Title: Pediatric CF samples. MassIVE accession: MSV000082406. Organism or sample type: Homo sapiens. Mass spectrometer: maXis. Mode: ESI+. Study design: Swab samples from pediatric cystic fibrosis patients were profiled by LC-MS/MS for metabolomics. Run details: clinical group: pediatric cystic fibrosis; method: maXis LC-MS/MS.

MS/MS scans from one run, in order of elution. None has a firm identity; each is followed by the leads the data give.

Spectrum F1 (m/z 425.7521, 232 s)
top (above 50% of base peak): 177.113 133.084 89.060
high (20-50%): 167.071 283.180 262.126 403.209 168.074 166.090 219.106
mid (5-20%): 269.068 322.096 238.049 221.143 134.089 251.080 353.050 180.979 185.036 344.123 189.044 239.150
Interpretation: Fragments with one fitting formula: 89.060 C4H9O2+.

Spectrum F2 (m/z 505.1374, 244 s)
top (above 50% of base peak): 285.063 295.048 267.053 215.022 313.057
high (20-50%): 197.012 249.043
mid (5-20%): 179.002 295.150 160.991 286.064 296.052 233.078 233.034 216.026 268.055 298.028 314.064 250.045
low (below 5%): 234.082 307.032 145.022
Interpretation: Ranked ion formulas (unconfirmed): C22H25N4O8S+, score 0.09.

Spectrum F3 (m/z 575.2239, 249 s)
top (above 50% of base peak): 365.136
mid (5-20%): 337.104 [C18H18NaO5+] 366.141 233.079 [C11H14NaO4+] 261.108 [C13H18NaO4+]
low (below 5%): 338.103 133.078 367.137 263.121 339.111 155.096 285.065 189.092 344.031 234.091 234.127 243.108 265.158 331.208 267.160 116.080 106.035
Interpretation: Ion C31H36NaO9+, likely [M+Na]+ of C31H36O9; structure open. This scan alone may not settle the call.

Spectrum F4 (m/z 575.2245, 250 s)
top (above 50% of base peak): 365.136
high (20-50%): 337.104 [C18H18NaO5+]
mid (5-20%): 233.078 [C11H14NaO4+] 366.137 261.109 [C13H18NaO4+] 263.089 [C12H16NaO5+] 338.104
low (below 5%): 265.135 234.083 149.061 264.090 337.064 339.105 405.080 325.026 567.091 568.263 365.022 431.107 236.056 231.064 263.118
Interpretation: Ion C31H36NaO9+, likely [M+Na]+ of C31H36O9; structure open. This scan alone may not settle the call.

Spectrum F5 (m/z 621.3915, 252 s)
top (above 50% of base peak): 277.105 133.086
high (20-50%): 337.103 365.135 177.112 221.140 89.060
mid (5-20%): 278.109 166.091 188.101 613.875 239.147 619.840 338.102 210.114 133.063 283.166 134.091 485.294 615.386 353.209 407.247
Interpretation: Fragments with one fitting formula: 133.086 C6H13O3+, 89.060 C4H9O2+.

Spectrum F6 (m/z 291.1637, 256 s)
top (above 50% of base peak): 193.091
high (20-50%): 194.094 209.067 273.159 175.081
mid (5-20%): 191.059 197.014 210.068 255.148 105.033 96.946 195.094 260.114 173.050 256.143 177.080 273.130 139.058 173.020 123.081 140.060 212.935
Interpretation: No confident match or formula.

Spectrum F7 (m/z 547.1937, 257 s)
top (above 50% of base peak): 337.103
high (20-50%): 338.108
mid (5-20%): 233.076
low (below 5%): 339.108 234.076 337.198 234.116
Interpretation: Ranked ion formulas (unconfirmed): C23H35N2O11S+, score 0.14.

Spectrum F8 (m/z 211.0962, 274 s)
top (above 50% of base peak): 105.033 [C7H5O+]
high (20-50%): 106.040 [C7H6O+•]
mid (5-20%): 77.039 [C6H5+] 152.022 118.919 76.928 91.053 [C7H7+] 165.022 151.024 123.015 199.044 95.086 [C7H11+] 78.047 146.994 185.088 115.998
Interpretation: Tentative composition C11H15O4+.
Chance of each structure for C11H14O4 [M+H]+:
  2-(2-Hydroxyethoxy)ethyl benzoate, O=C(OCCOCCO)c1ccccc1: 0.17
  dimethyl non-2-en-4-ynedioate, COC(=O)C=CC#CCCCC(=O)OC: 0.04
  (4-ethenoxy-3,5-dimethoxyphenyl)methanol, C=COc1c(OC)cc(CO)cc1OC: 0.04
  none of these: 0.75

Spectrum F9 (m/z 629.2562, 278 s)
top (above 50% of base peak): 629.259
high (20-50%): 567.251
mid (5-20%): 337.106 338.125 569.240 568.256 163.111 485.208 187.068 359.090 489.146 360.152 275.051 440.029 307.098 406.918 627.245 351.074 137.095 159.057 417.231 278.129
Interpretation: Tentative composition C31H42NaO12+. This scan alone may not settle the call.

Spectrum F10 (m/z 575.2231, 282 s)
top (above 50% of base peak): 337.104 [C18H18NaO5+]
high (20-50%): 261.109 [C13H18NaO4+]
mid (5-20%): 338.107 365.133 [C20H22NaO5+]
low (below 5%): 262.112 339.110 366.135 337.191
Interpretation: Tentative composition C31H36NaO9+.

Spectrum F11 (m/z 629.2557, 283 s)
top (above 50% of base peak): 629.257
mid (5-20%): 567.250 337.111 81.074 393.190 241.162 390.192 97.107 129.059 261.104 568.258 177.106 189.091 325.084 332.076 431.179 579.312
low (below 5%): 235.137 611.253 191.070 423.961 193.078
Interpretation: Tentative composition C31H42NaO12+. This scan alone may not settle the call.

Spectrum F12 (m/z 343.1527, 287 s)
top (above 50% of base peak): 105.034 [C7H5O+]
high (20-50%): 163.073
mid (5-20%): 106.038 215.020 197.011 160.993 267.056 233.031 193.042 77.040 249.101
low (below 5%): 149.053 207.104 202.142 134.011 270.991 201.003 313.084 192.881 179.004 170.996 175.026
Interpretation: [M+H]+ of C20H22O5; probably Di(propylene glycol) dibenzoate, CC(COCC(C)OC(=O)c1ccccc1)OC(=O)c1ccccc1 or a near isomer.
Chance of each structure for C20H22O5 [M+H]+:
  Di(propylene glycol) dibenzoate, CC(COCC(C)OC(=O)c1ccccc1)OC(=O)c1ccccc1: 0.43
  2-(2-benzoyloxypropoxy)propyl benzoate, CC(COC(=O)c1ccccc1)OCC(C)OC(=O)c1ccccc1: 0.08
  none of these: 0.49

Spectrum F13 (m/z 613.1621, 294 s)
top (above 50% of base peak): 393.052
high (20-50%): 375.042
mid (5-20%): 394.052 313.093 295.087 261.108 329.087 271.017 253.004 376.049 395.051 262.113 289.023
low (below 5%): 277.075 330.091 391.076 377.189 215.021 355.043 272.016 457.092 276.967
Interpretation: Ranked ion formulas (unconfirmed): C27H30N2NaO13+, score 0.10.

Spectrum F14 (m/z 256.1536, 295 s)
top (above 50% of base peak): 105.034 [C7H5O+]
high (20-50%): 215.022
mid (5-20%): 197.011 179.000 106.037 160.990 163.075 [C10H11O2+ (loss of C3H11NO2)] 202.014
low (below 5%): 112.993 184.003 77.041 233.034 216.028 147.984 123.043 149.061 131.002 198.011 199.052
Interpretation: Ion C13H22NO4+, likely [M+NH4]+ of C13H18O4; structure open. Likely class: Benzene and substituted derivatives.

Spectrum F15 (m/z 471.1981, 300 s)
top (above 50% of base peak): 261.108 [C13H18NaO4+]
mid (5-20%): 262.113 233.076 259.094 [C13H16NaO4+]
low (below 5%): 260.102 247.086 234.081 231.104 226.076 427.301 147.046 223.030 106.074 219.018 301.023 268.980 353.219 388.206 314.095 345.089 291.080 323.147
Interpretation: Tentative composition C24H32NaO8+. This scan alone may not settle the call.

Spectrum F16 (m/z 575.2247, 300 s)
top (above 50% of base peak): 337.104 [C18H18NaO5+]
high (20-50%): 261.109 [C13H18NaO4+] 338.107
mid (5-20%): 365.134 [C20H22NaO5+] 259.092 262.111
low (below 5%): 339.116 260.097 366.142 337.198
Interpretation: Tentative composition C31H36NaO9+.

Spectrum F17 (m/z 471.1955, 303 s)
top (above 50% of base peak): 261.108 [C13H18NaO4+]
high (20-50%): 233.079 [C11H14NaO4+]
mid (5-20%): 262.111 259.092 [C13H16NaO4+] 164.923 367.137 215.024 197.013 231.047 [C7H12NaO7+]
low (below 5%): 139.117 197.046 106.051 469.049 323.244 305.007 432.243 109.066 229.131 109.104 217.030 [C6H10NaO7+] 268.998 331.213
Interpretation: Tentative composition C24H32NaO8+. This scan alone may not settle the call.

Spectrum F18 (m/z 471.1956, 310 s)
top (above 50% of base peak): 261.109 [C13H18NaO4+]
high (20-50%): 233.078 [C11H14NaO4+]
mid (5-20%): 262.110 319.103 259.093 [C13H16NaO4+] 145.046 [C4H10NaO4+] 245.067 263.132 121.101 [C9H13+] 133.102 [C10H13+] 290.049 116.071
low (below 5%): 234.078 134.098 301.095 191.060 263.080 364.096 107.050 293.980 196.141 261.150
Interpretation: Tentative composition C24H32NaO8+. This scan alone may not settle the call.

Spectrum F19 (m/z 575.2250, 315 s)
top (above 50% of base peak): 337.103 [C18H18NaO5+] 261.108 [C13H18NaO4+]
high (20-50%): 365.135 [C20H22NaO5+] 338.107
mid (5-20%): 366.138 262.110
low (below 5%): 233.079 [C11H14NaO4+] 339.112 107.049 259.092 261.150 263.158 285.064 247.120 249.047 573.219 367.148 357.145 275.109 260.076 133.066 263.119
Interpretation: Ion C31H36NaO9+, likely [M+Na]+ of C31H36O9; structure open.

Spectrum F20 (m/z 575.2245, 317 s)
top (above 50% of base peak): 337.103 [C18H18NaO5+]
high (20-50%): 261.108 [C13H18NaO4+] 365.135 [C20H22NaO5+] 338.107
mid (5-20%): 366.139 262.112
low (below 5%): 233.080 367.138 261.148 339.113 234.081 337.234 305.163 126.094 215.087 163.072 352.713 263.111 262.081 170.059 335.178 262.798
Interpretation: Ion C31H36NaO9+, likely [M+Na]+ of C31H36O9; structure open.

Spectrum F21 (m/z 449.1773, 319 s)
top (above 50% of base peak): 449.179 [C21H30NaO9+ precursor]
high (20-50%): 333.092 [C15H18NaO7+]
mid (5-20%): 334.100 [C15H19NaO7+•] 215.023
low (below 5%): 225.064 197.022 216.026 187.069 319.161 105.034 [C7H5O+] 231.109 303.124 285.060 [C12H13O8+] 389.070 182.992 390.915 429.070 143.031 [C4H8NaO4+] 107.051 413.303 446.292 353.198
Interpretation: Tentative composition C21H30NaO9+.

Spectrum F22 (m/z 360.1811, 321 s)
top (above 50% of base peak): 105.033 [C7H5O+] 163.074 [C10H11O2+]
high (20-50%): 106.035
mid (5-20%): 135.046 181.052 215.019
low (below 5%): 179.071 257.140 164.126 149.058 197.006 287.934 191.034 127.009 158.937 219.092 251.101 145.061 326.257 242.092 201.001 199.015
Interpretation: Tentative composition C20H26NO5+. This scan alone may not settle the call.
